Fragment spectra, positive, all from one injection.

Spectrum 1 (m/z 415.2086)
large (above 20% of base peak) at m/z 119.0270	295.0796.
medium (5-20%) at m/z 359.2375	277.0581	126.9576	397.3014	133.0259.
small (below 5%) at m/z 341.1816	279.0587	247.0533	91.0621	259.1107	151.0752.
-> Best ion formula, uncertain: C24H31O6+. This ion alone may not settle the call. Some main peaks are unassigned, so the spectrum may be mixed. It comes off at 32.5 min.

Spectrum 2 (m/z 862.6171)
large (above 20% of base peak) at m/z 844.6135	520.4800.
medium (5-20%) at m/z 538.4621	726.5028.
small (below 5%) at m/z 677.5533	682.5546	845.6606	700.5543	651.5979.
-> Best ion formula, uncertain: C46H88NO13+. A better scan would help confirm this. It comes off at 33.6 min.

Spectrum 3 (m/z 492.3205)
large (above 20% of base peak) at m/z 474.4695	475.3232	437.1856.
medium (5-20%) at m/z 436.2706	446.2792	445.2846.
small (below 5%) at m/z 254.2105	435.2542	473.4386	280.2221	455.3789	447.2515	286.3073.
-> Best ion formula, uncertain: C28H47NO4P+. This ion alone may not settle the call. Some main peaks are unassigned, so the spectrum may be mixed. It comes off at 32.7 min.

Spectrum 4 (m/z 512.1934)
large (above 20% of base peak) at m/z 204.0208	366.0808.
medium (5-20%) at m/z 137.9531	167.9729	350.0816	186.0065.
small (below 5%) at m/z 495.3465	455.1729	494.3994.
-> Ion formula C20H34NO14+; adduct and structure open. A better scan would help confirm this. It comes off at 33.6 min.

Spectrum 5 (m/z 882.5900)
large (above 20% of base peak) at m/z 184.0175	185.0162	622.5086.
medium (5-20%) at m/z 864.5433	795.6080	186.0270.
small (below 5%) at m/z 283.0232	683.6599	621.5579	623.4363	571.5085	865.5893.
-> Best ion formula, uncertain: C52H85NO8P+. A better scan would help confirm this. It comes off at 33.8 min.

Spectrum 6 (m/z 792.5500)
large (above 20% of base peak) at m/z 607.5662 [C42H73NO+•]	183.9974.
medium (5-20%) at m/z 606.5735	605.5754	774.5356 [C45H77NO7P+ (loss of H2O)].
small (below 5%) at m/z 651.5421 [C40H76O4P+ (loss of C5H3NO4)]	733.4302.
-> Best ion formula, uncertain: C45H79NO8P+. It comes off at 33.3 min.

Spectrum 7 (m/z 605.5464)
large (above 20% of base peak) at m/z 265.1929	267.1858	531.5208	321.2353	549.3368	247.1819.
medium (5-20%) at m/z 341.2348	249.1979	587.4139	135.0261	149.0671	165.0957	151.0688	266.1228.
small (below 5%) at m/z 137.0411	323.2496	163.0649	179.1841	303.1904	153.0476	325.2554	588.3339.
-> Ion formula C39H73O4+; adduct and structure open. A better scan would help confirm this. It comes off at 32.5 min.

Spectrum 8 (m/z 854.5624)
large (above 20% of base peak) at m/z 183.9940	655.5737 [C47H75O+ (loss of C3H6NO7P)].
medium (5-20%) at m/z 836.6500.
small (below 5%) at m/z 669.6469	837.6013	184.8001	794.6652	568.3514	835.5723.
-> A weak lead: PC 42:10, C50H80NO8P, [M+H]+. A better scan would help confirm this. Confidence 0.67. It comes off at 32.9 min.

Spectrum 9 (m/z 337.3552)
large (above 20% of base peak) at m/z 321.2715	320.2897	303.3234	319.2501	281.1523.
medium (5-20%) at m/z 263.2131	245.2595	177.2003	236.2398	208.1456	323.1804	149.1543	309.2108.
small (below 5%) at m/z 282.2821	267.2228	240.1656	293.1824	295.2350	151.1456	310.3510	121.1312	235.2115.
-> Best ion formula, uncertain: C22H45N2+. Some main peaks are unassigned, so the spectrum may be mixed. It comes off at 34.1 min.

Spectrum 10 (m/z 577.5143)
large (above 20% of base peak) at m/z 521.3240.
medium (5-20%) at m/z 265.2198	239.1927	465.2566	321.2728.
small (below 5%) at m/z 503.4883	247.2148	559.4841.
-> Best ion formula, uncertain: C37H69O4+. A better scan would help confirm this. Some main peaks are unassigned, so the spectrum may be mixed. It comes off at 33.3 min.

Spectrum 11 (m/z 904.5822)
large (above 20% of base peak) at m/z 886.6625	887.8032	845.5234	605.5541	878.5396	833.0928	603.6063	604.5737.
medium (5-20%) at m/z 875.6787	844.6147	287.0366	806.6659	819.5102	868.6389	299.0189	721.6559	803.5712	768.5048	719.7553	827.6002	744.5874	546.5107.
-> Best ion formula, uncertain: C47H87NO13P+. A better scan would help confirm this. It comes off at 34.2 min.

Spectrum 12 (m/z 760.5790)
large (above 20% of base peak) at m/z 184.0152 [C7H7NO3P+].
medium (5-20%) at m/z 606.5616	742.5761	506.4361	522.3774	575.4885	619.5052.
small (below 5%) at m/z 184.8248	760.5771 [C42H83NO8P+ (precursor)]	743.5632	701.5306.
-> A weak lead: PC 34:1, C42H82NO8P, [M+H]+. A better scan would help confirm this. Confidence 0.60. It comes off at 33.7 min.

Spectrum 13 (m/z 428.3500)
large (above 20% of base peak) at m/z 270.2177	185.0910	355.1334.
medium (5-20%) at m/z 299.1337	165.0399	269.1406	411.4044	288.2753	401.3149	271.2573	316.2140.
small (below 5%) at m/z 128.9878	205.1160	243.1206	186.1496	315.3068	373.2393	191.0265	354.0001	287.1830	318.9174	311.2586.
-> Best ion formula, uncertain: C28H46NO2+. A better scan would help confirm this. Some main peaks are unassigned, so the spectrum may be mixed. It comes off at 32.6 min.

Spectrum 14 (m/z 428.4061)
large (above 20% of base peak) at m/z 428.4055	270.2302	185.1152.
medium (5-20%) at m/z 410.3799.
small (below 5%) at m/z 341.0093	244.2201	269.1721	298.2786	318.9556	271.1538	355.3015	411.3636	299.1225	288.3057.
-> Best ion formula, uncertain: C26H54NO3+. A better scan would help confirm this. It comes off at 33.8 min.

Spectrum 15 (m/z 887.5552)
large (above 20% of base peak) at m/z 627.5337 [C41H71O4+]	282.9794 [C5H9NaO10P+].
medium (5-20%) at m/z 605.5632 [C43H73O+]	869.6278.
small (below 5%) at m/z 802.5236	341.3206	343.3213	269.1361	645.5411	704.5166	603.3358.
-> C45H85NaO13P+; most likely C45H85O13P as [M+Na]+. No structure assigned. A better scan would help confirm this. Confidence 0.93. It comes off at 33.9 min.

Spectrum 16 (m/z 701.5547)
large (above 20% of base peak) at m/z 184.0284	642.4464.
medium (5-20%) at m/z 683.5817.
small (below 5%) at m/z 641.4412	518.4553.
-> Best ion formula, uncertain: C39H78N2O6P+. A better scan would help confirm this. It comes off at 32.6 min.

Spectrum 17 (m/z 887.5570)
large (above 20% of base peak) at m/z 627.5309 [C41H71O4+]	282.9532.
medium (5-20%) at m/z 605.5590	704.5803	341.2722.
small (below 5%) at m/z 869.5805	343.2898	645.5256	870.5761	628.3718.
-> C47H84O13P+; most likely C47H83O13P as [M+H]+. No structure assigned. Confidence 0.75. It comes off at 32.8 min.

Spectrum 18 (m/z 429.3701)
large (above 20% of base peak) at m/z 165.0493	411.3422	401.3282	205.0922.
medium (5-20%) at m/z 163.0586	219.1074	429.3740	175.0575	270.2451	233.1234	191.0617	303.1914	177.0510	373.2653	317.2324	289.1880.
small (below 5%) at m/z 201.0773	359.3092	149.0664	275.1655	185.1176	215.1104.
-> Best ion formula, uncertain: C29H49O2+. A better scan would help confirm this. Some main peaks are unassigned, so the spectrum may be mixed. It comes off at 32.6 min.

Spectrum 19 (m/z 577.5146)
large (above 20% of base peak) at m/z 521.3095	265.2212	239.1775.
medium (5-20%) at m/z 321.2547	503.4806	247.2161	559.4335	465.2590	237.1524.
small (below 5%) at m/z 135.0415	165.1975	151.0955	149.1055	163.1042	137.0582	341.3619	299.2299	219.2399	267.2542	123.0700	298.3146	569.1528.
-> Best ion formula, uncertain: C37H69O4+. A better scan would help confirm this. It comes off at 34.3 min.

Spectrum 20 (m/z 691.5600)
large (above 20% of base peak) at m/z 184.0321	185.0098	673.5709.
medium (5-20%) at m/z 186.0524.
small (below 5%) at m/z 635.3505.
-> Best ion formula, uncertain: C38H78N2O6P+. What was isolated is the M+2 isotope of that ion. It comes off at 34.4 min.

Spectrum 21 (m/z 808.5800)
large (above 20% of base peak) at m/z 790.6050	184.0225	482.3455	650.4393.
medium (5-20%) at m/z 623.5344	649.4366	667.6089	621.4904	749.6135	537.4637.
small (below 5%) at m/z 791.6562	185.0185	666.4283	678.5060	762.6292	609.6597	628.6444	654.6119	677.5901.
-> Best ion formula, uncertain: C46H83NO8P+. Some main peaks are unassigned, so the spectrum may be mixed. It comes off at 34.0 min.

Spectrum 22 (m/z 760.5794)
large (above 20% of base peak) at m/z 184.0062.
medium (5-20%) at m/z 606.5566 [C35H77NO4P+ (loss of C7H6O4)]	506.4240	619.5236 [C39H71O5+ (loss of C3H12NO3P)]	742.5873	575.5046.
small (below 5%) at m/z 184.8274	743.5444.
-> A weak lead: PE 37:1, C42H82NO8P, [M+H]+. A better scan would help confirm this. Confidence 0.69. It comes off at 32.6 min.

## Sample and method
Sample origin: Homo sapiens
Mass spectrometer: LTQ Orbitrap Velos
Preparation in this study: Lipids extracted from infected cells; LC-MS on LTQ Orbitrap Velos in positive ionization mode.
Material: cells
Strain: 2B4
Time: 0 h post-infection
Treatment: mock infection
Method: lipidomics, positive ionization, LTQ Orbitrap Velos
Dose: MOI 5
Project: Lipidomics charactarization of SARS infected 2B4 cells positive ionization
